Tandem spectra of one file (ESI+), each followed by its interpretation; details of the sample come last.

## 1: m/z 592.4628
**+++ (above 20% of base peak)** 124.006 [C2H6NO3S+],252.268 [C17H34N+],334.241 [C17H36NO3S+],352.251 [C17H38NO4S+],574.447 [C32H64NO5S+],592.458 [C32H66NO6S+ precursor]
**++ (5-20%)** 81.070 [C6H9+],83.085 [C6H11+],95.085 [C7H11+],97.101 [C7H13+],109.101 [C8H13+],320.225 [C16H34NO3S+]
**+ (below 5%)** 69.070 [C5H9+],137.132,238.253 [C16H32N+]
Annotation: C32H66NO6S+; most likely C32H65NO6S as [M+H]+. No structure assigned. Likely class: Fatty Acyls. A better scan would help confirm this. Confidence 0.89. It comes off at 17.4 min.
Structure candidates for C32H65NO6S [M+H]+, most likely first: CC(C)CCCCCCCCCCCC(O)C(CS(=O)(=O)O)NC(=O)C(O)CCCCCCCCCCC(C)C, p=19%; CCCCCCCCCCCCCCC(O)C(CS(=O)(=O)O)NC(=O)C(O)CCCCCCCCCCCCC, p=3%; something else, p=78%

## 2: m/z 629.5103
**+++ (above 20% of base peak)** 70.065 [C4H8N+],115.086 [C5H11N2O+],131.081 [C5H11N2O2+],627.494,629.507 [C35H69N2O7+ precursor]
**++ (5-20%)** 85.075 [C4H9N2+],133.097 [C5H13N2O2+],159.076 [C6H11N2O3+],338.270 [C20H36NO3+]
**+ (below 5%)** 223.205 [C15H27O+]
Annotation: Tentative composition C35H69N2O7+. Confidence 0.51. It comes off at 17.8 min.

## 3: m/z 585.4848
**+++ (above 20% of base peak)** 70.065 [C4H8N+],115.086 [C5H11N2O+],585.481 [C33H65N2O6+ precursor]
**++ (5-20%)** 133.097 [C5H13N2O2+],338.270 [C20H36NO3+]
**+ (below 5%)** 97.101,109.101,113.071,121.101,141.065,159.076 [C6H11N2O3+]
Annotation: Tentative composition C33H65N2O6+. Likely class: Carboxylic acids and derivatives. Confidence 0.73. It comes off at 17.8 min.

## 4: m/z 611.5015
**+++ (above 20% of base peak)** 70.065 [C4H8N+],115.086 [C5H11N2O+],611.497 [C35H67N2O6+ precursor]
**++ (5-20%)** 133.097 [C5H13N2O2+],338.269 [C20H36NO3+]
**+ (below 5%)** 81.070,87.091,97.075,109.101,121.101,141.066,159.076 [C6H11N2O3+],223.205,291.280,319.273,355.296
Annotation: C35H67N2O6+; most likely C35H66N2O6 as [M+H]+. No structure assigned. Likely class: Carboxylic acids and derivatives. Confidence 0.89. It comes off at 17.9 min.

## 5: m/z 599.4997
**+++ (above 20% of base peak)** 70.065 [C4H8N+],115.086 [C5H11N2O+],116.070 [C5H10NO2+],599.498 [C34H67N2O6+ precursor]
**++ (5-20%)** 133.097 [C5H13N2O2+],159.076 [C6H11N2O3+],338.269 [C20H36NO3+]
**+ (below 5%)** 71.068,83.085,87.092,97.076,109.101,113.071,135.116,141.066,205.195,223.205,240.232,291.280,319.274 [C20H35N2O+],324.253,355.295 [C20H39N2O3+]
Annotation: C34H67N2O6+; most likely C34H66N2O6 as [M+H]+. No structure assigned. Likely class: Carboxylic acids and derivatives. Confidence 0.89. It comes off at 18.0 min.

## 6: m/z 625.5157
**+++ (above 20% of base peak)** 70.065 [C4H8N+],115.087 [C5H11N2O+],116.071 [C5H10NO2+],625.515 [C36H69N2O6+ precursor]
**++ (5-20%)** 84.081 [C5H10N+],129.102 [C6H13N2O+],133.098 [C5H13N2O2+],147.113 [C6H15N2O2+],350.269 [C21H36NO3+]
**+ (below 5%)** 71.069,81.070,87.091,95.086,109.101,123.117,135.117,159.076 [C6H11N2O3+],331.276,352.286,364.285,367.296,369.312 [C21H41N2O3+]
Annotation: C36H69N2O6+; most likely C36H68N2O6 as [M+H]+. No structure assigned. Likely class: Carboxylic acids and derivatives. Confidence 0.88. It comes off at 18.1 min.

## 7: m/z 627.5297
**+++ (above 20% of base peak)** 70.065 [C4H8N+],84.081 [C5H10N+],115.087 [C5H11N2O+],129.102 [C6H13N2O+],131.081 [C5H11N2O2+],625.514,627.529 [C36H71N2O6+ precursor]
**++ (5-20%)** 133.098 [C5H13N2O2+],147.114 [C6H15N2O2+],350.268,352.285 [C21H38NO3+],369.312 [C21H41N2O3+]
**+ (below 5%)** 68.049,95.086,97.101,109.101,123.116,159.077 [C6H11N2O3+],223.207
Annotation: Tentative composition C36H71N2O6+. Confidence 0.51. It comes off at 18.2 min.

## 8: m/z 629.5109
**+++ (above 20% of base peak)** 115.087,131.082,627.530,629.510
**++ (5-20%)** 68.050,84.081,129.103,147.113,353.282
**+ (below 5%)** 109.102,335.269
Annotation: By mass alone: 147.113 C6H15N2O2+, 129.103 C6H13N2O+, 115.087 C5H11N2O+, 84.081 C5H10N+, 68.050 C4H6N+. It comes off at 18.5 min.

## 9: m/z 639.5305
**+++ (above 20% of base peak)** 70.065 [C4H8N+],115.086 [C5H11N2O+],116.070 [C5H10NO2+],639.528 [C37H71N2O6+ precursor]
**++ (5-20%)** 106.049 [C3H8NO3+],133.097 [C5H13N2O2+],145.060 [C5H9N2O3+],292.226 [C18H30NO2+],364.284 [C22H38NO3+]
**+ (below 5%)** 81.069,95.085 [C7H11+],109.101 [C8H13+],113.071,123.117,135.116,159.076 [C6H11N2O3+],235.205,264.232,345.289,381.311 [C22H41N2O3+],619.466,637.474
Annotation: C37H71N2O6+; most likely C37H70N2O6 as [M+H]+. No structure assigned. A better scan would help confirm this. Confidence 0.85. It comes off at 19.4 min.

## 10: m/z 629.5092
**+++ (above 20% of base peak)** 114.054 [C5H8NO2+],131.081 [C5H11N2O2+],629.507 [C35H69N2O7+ precursor]
**++ (5-20%)** 68.049 [C4H6N+],85.075 [C4H9N2+],115.086 [C5H11N2O+],353.279 [C20H37N2O3+]
**+ (below 5%)** 70.065,95.085,97.101,109.101,121.100,149.091 [C5H13N2O3+],157.060,223.205,280.262,335.268,371.289,627.528
Annotation: Tentative composition C35H69N2O7+. Confidence 0.54. It comes off at 19.6 min.

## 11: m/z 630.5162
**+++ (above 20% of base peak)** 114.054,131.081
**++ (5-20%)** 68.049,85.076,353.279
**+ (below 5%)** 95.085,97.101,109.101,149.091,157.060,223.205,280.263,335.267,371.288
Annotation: By mass alone: 131.081 C5H11N2O2+, 114.054 C5H8NO2+, 85.076 C4H9N2+, 68.049 C4H6N+. It comes off at 19.6 min.

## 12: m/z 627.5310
**+++ (above 20% of base peak)** 70.065 [C4H8N+],106.049 [C3H8NO3+],115.086 [C5H11N2O+],116.070 [C5H10NO2+],131.081 [C5H11N2O2+],145.060 [C5H9N2O3+],223.205 [C15H27O+],252.231 [C16H30NO+],280.226 [C17H30NO2+],627.528 [C36H71N2O6+ precursor]
**++ (5-20%)** 83.085 [C6H11+],97.101 [C7H13+],121.101 [C9H13+],133.097 [C5H13N2O2+],159.076 [C6H11N2O3+],328.248 [C18H34NO4+],352.285 [C21H38NO3+],367.259,385.268 [C20H37N2O5+],607.467,625.476
**+ (below 5%)** 298.237 [C17H32NO3+]
Annotation: C36H71N2O6+; most likely C36H70N2O6 as [M+H]+. No structure assigned. Confidence 0.77. It comes off at 19.8 min.

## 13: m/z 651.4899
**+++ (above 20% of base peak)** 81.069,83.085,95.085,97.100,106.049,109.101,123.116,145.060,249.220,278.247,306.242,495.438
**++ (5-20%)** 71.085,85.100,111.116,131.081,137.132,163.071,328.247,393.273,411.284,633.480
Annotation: Neutral losses: H2O to 633.480. By mass alone: 145.060 C5H9N2O3+, 137.132 C10H17+, 131.081 C5H11N2O2+, 123.116 C9H15+, 111.116 C8H15+, 109.101 C8H13+, 106.049 C3H8NO3+, 97.100 C7H13+, 95.085 C7H11+, 85.100 C6H13+, 83.085 C6H11+, 81.069 C6H9+, 71.085 C5H11+. Tentative formulas, best first: C37H67N2O7+, score 0.29. It comes off at 20.0 min.

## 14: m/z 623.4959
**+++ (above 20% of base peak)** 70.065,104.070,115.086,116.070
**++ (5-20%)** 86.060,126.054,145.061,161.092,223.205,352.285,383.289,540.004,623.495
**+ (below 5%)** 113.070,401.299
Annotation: By mass alone: 161.092 C6H13N2O3+, 145.061 C5H9N2O3+, 116.070 C5H10NO2+, 115.086 C5H11N2O+, 104.070 C4H10NO2+, 86.060 C4H8NO+, 70.065 C4H8N+. Tentative formulas, best first: C36H67N2O6+, score 0.11. It comes off at 20.1 min.

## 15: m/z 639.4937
**+++ (above 20% of base peak)** 106.049 [C3H8NO3+],145.060 [C5H9N2O3+],237.220 [C16H29O+],266.247 [C17H32NO+],294.241 [C18H32NO2+],399.284 [C21H39N2O5+],621.481 [C36H65N2O6+],639.492 [C36H67N2O7+ precursor]
**++ (5-20%)** 83.085 [C6H11+],88.038 [C3H6NO2+],95.085 [C7H11+],97.101 [C7H13+],109.100 [C8H13+],115.086 [C5H11N2O+],121.101 [C9H13+],135.116 [C10H15+],163.070 [C5H11N2O4+],219.210 [C16H27+],312.252 [C18H34NO3+],328.246 [C18H34NO4+],381.274 [C21H37N2O4+],534.449 [C33H60NO4+]
Annotation: C36H67N2O7+; most likely C36H66N2O7 as [M+H]+. No structure assigned. Likely class: Carboxylic acids and derivatives. Confidence 0.97. It comes off at 20.1 min.
Structure candidates for C36H66N2O7 [M+H]+, most likely first: CC(C)CCCCCCCC=CCCC(=O)OC(CCCCCCCCCCC(C)C)CC(=O)NCC(=O)NC(CO)C(=O)O, p=30%; CCCCCC=CCCCCCCCC(=O)OC(CCCCCCCC)CCCCCCC(=O)NCC(=O)NC(CO)C(=O)O, p=11%; something else, p=59%

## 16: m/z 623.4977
**+++ (above 20% of base peak)** 70.065 [C4H8N+],90.055 [C3H8NO2+],115.086 [C5H11N2O+],129.066 [C5H9N2O2+],147.076 [C5H11N2O3+],237.220 [C16H29O+],266.247 [C17H32NO+],294.242 [C18H32NO2+],383.289 [C21H39N2O4+],623.496 [C36H67N2O6+ precursor]
**++ (5-20%)** 83.085 [C6H11+],95.085 [C7H11+],97.101 [C7H13+],109.101 [C8H13+],112.039 [C5H6NO2+],135.116 [C10H15+],149.131,219.209,352.283 [C21H38NO3+],401.300 [C21H41N2O5+],540.004
Annotation: Tentative composition C36H67N2O6+. Likely class: Carboxylic acids and derivatives. Confidence 0.84. It comes off at 20.5 min.

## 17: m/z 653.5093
**+++ (above 20% of base peak)** 106.049 [C3H8NO3+],145.060 [C5H9N2O3+],233.226 [C17H29+],251.237 [C17H31O+],280.263 [C18H34NO+],308.258 [C19H34NO2+],635.496 [C37H67N2O6+],653.507 [C37H69N2O7+ precursor]
**++ (5-20%)** 83.085 [C6H11+],97.101 [C7H13+],109.101 [C8H13+],116.034 [C4H6NO3+],121.101 [C9H13+],135.116 [C10H15+],149.133 [C11H17+],163.071 [C5H11N2O4+],395.289 [C22H39N2O4+],413.300 [C22H41N2O5+],548.464
**+ (below 5%)** 177.163
Annotation: Tentatively CCCCCC=CCCCCCCCC(=O)OC(CCCCCCCC)CCCCCCCC(=O)NCC(=O)NC(CO)C(=O)O or a related isomer (C37H68N2O7, [M+H]+). Likely class: Carboxylic acids and derivatives. Confidence 0.52. It comes off at 20.6 min.
Structure candidates for C37H68N2O7 [M+H]+, most likely first: CC(C)CCCCCCCC=CCCC(=O)OC(CCCCCCCCCCCC(C)C)CC(=O)NCC(=O)NC(CO)C(=O)O, p=30%; CCCCCC=CCCCCCCCC(=O)OC(CCCCCCCC)CCCCCCCC(=O)NCC(=O)NC(CO)C(=O)O, p=8%; something else, p=62%

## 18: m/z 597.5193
**+++ (above 20% of base peak)** 70.065 [C4H8N+],115.086 [C5H11N2O+],597.517 [C35H69N2O5+ precursor]
**++ (5-20%)** 133.097 [C5H13N2O2+],338.268 [C20H36NO3+]
**+ (below 5%)** 83.085,95.085,97.100,109.101,113.071,121.101,141.065,159.076,223.206,291.279,312.253 [C18H34NO3+],355.295,552.459
Annotation: C35H69N2O5+; most likely C35H68N2O5 as [M+H]+. No structure assigned. Likely class: Carboxylic acids and derivatives. Confidence 0.97. It comes off at 21.0 min.
Structure candidates for C35H68N2O5 [M+H]+, most likely first: CCCCCCCCCCCCC(CC(=O)NC(CCCN)C(=O)O)OC(=O)CCCCCCCCCCCC(C)C (in silico), p=10%; CC(C)CCCCCCCCCCCC(=O)OC(CCCCCCCCCC(C)C)CC(=O)NC(CCCN)C(=O)O (in silico), p=5%; CCCCCCCCCCCCCCC(=O)OC(CCCCCCC)CCCCCCC(=O)NC(CCCN)C(=O)O, p=3%; 5-amino-2-(9-undecanoyloxynonadecanoylamino)pentanoic acid, CCCCCCCCCCC(=O)OC(CCCCCCCCCC)CCCCCCCC(=O)NC(CCCN)C(=O)O, p=3%; something else, p=79%

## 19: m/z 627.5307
**+++ (above 20% of base peak)** 70.065 [C4H8N+],115.086 [C5H11N2O+],627.528 [C36H71N2O6+ precursor]
**++ (5-20%)** 90.055 [C3H8NO2+],131.081 [C5H11N2O2+],133.097 [C5H13N2O2+],147.076 [C5H11N2O3+],159.076 [C6H11N2O3+],237.220 [C16H29O+],294.242 [C18H32NO2+],352.285 [C21H38NO3+],383.290 [C21H39N2O4+],625.514
**+ (below 5%)** 83.085,97.100,109.101
Annotation: Tentative composition C36H71N2O6+. Likely class: Carboxylic acids and derivatives. Confidence 0.66. It comes off at 21.2 min.

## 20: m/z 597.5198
**+++ (above 20% of base peak)** 70.064 [C4H8N+],115.086 [C5H11N2O+],597.518 [C35H69N2O5+ precursor]
**++ (5-20%)** 133.097 [C5H13N2O2+],338.269 [C20H36NO3+]
**+ (below 5%)** 319.273 [C20H35N2O+]
Annotation: Tentatively 5-amino-2-(9-undecanoyloxynonadecanoylamino)pentanoic acid, CCCCCCCCCCC(=O)OC(CCCCCCCCCC)CCCCCCCC(=O)NC(CCCN)C(=O)O or a related isomer (C35H68N2O5, [M+H]+). Likely class: Carboxylic acids and derivatives. Confidence 0.53. It comes off at 21.6 min.

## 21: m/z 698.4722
**+++ (above 20% of base peak)** 120.966,521.456,698.472 [C36H70NNaO8P+ precursor]
**++ (5-20%)** 83.085 [C6H11+],95.085 [C7H11+],97.101 [C7H13+],109.101 [C8H13+],135.117 [C10H15+],178.024 [C3H10NNaO4P+],543.438,547.472
**+ (below 5%)** 67.054 [C5H7+]
Annotation: Ion formula C36H70NNaO8P+; adduct and structure open. Likely class: Glycerophospholipids. Confidence 0.98. It comes off at 21.8 min.

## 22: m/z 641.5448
**+++ (above 20% of base peak)** 70.065 [C4H8N+],115.086 [C5H11N2O+],641.545 [C37H73N2O6+ precursor]
**++ (5-20%)** 133.097 [C5H13N2O2+],366.300 [C22H40NO3+]
**+ (below 5%)** 71.068,83.085,97.076,121.101,135.116,141.066,159.076 [C6H11N2O3+],233.228,251.238,319.310,347.305 [C22H39N2O+]
Annotation: C37H73N2O6+; most likely C37H72N2O6 as [M+H]+. No structure assigned. Likely class: Carboxylic acids and derivatives. Confidence 0.90. It comes off at 22.1 min.
Structure candidates for C37H72N2O6 [M+H]+, most likely first: CC(C)CCCCCCCCCCCC(CC(=O)NC(CCCN)C(=O)O)OC(=O)CC(O)CCCCCCCCCC(C)C (in silico), p=12%; CC(C)CCCCCCCCCCCC(O)CC(=O)NC(CCCN)C(=O)OC(CCCCCCCCCC(C)C)CC(=O)O (in silico), p=4%; something else, p=84%

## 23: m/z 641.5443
**+++ (above 20% of base peak)** 70.065 [C4H8N+],115.086 [C5H11N2O+],641.545 [C37H73N2O6+ precursor]
**++ (5-20%)** 133.097 [C5H13N2O2+],159.076 [C6H11N2O3+],366.302 [C22H40NO3+]
**+ (below 5%)** 71.069,83.085,97.076,121.101,141.065,347.306
Annotation: C37H73N2O6+; most likely C37H72N2O6 as [M+H]+. No structure assigned. Likely class: Carboxylic acids and derivatives. Confidence 0.90. It comes off at 22.8 min.
Structure candidates for C37H72N2O6 [M+H]+, most likely first: CC(C)CCCCCCCCCCCC(CC(=O)NC(CCCN)C(=O)O)OC(=O)CC(O)CCCCCCCCCC(C)C (in silico), p=12%; CC(C)CCCCCCCCCCCC(O)CC(=O)NC(CCCN)C(=O)OC(CCCCCCCCCC(C)C)CC(=O)O (in silico), p=4%; something else, p=84%

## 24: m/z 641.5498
**+++ (above 20% of base peak)** 70.065 [C4H8N+],115.087 [C5H11N2O+],641.545 [C37H73N2O6+ precursor]
**++ (5-20%)** 133.097 [C5H13N2O2+],366.302 [C22H40NO3+]
**+ (below 5%)** 97.101 [C7H13+],159.076 [C6H11N2O3+]
Annotation: C37H73N2O6+; most likely C37H72N2O6 as [M+H]+. No structure assigned. Likely class: Carboxylic acids and derivatives. Confidence 0.89. It comes off at 23.5 min.
Structure candidates for C37H72N2O6 [M+H]+, most likely first: CC(C)CCCCCCCCCCCC(CC(=O)NC(CCCN)C(=O)O)OC(=O)CC(O)CCCCCCCCCC(C)C (in silico), p=12%; CC(C)CCCCCCCCCCCC(O)CC(=O)NC(CCCN)C(=O)OC(CCCCCCCCCC(C)C)CC(=O)O (in silico), p=4%; something else, p=84%

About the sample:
Species: Tenacibaculum
Instrument: impact II
Preparation in this study: Cultures on agar or in broth extracted with 2:2:1 MeOH:EtOAc:H2O, wet or lyophilized; LC-MS/MS on a Bruker impact II QTOF.
Strain: Cn-5-1
Extract: Wet
Medium: agar
Data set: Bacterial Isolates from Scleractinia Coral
